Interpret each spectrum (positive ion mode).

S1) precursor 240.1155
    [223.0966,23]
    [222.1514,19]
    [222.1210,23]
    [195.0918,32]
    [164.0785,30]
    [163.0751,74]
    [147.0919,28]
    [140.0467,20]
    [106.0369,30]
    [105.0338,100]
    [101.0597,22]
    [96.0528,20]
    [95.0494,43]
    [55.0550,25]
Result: Ion formula probably C13H19ClNO+. Estimated probability 0.55. tR 3.6 min.
Candidates for C13H18ClNO [M+H]+, with the chance of each: N-(6-chlorohexyl)benzamide, O=C(NCCCCCCCl)c1ccccc1: 0.22 | other: 0.78
Fragment ions: 105.0338 C7H5O+ | 95.0494 C6H7O+ | 55.0550 C4H7+

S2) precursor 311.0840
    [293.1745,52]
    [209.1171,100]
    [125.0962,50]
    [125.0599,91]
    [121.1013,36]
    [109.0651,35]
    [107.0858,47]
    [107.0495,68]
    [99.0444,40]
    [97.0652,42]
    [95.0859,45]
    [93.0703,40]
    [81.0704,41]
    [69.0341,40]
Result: Tentatively Sulfadimethoxine, COc1cc(NS(=O)(=O)c2ccc(N)cc2)nc(OC)n1 or a related isomer (C12H14N4O4S, [M+H]+). A better scan would help confirm this. Estimated probability 0.64. tR 3.6 min.
Candidates for C12H14N4O4S [M+H]+, with the chance of each: Sulfadimethoxine, COc1cc(NS(=O)(=O)c2ccc(N)cc2)nc(OC)n1: 0.27 | Sulfadoxine, COc1ncnc(NS(=O)(=O)c2ccc(N)cc2)c1OC: 0.06 | sulphamoprine, COc1cc(OC)nc(NS(=O)(=O)c2ccc(N)cc2)n1: 0.04 | other: 0.63
Fragment ions: 209.1171 C10H15N3O2+• | 125.0962 C8H13O+ | 125.0599 C7H9O2+ | 121.1013 C9H13+ | 109.0651 C7H9O+ | 107.0858 C8H11+ | 107.0495 C7H7O+ | 99.0444 C5H7O2+ | 97.0652 C6H9O+ | 95.0859 C7H11+ | 93.0703 C7H9+ | 81.0704 C6H9+ | 69.0341 C4H5O+

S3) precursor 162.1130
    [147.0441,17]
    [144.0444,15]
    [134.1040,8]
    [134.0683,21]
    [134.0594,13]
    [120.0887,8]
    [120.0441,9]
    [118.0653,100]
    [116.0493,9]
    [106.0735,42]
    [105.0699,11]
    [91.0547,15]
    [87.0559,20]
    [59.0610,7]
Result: Composition C7H16NO3+; not identified further. Much of the strong signal is not assigned to this ion. tR 3.6 min.

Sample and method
Source given for the study: chemicals
MS platform: Q Exactive Plus
Setting: Metal surface
Time: 45 min
Dose: 1 uM
Material: phenylacetyl L-glutamine
Project: Swabbing Project Massive Documents data
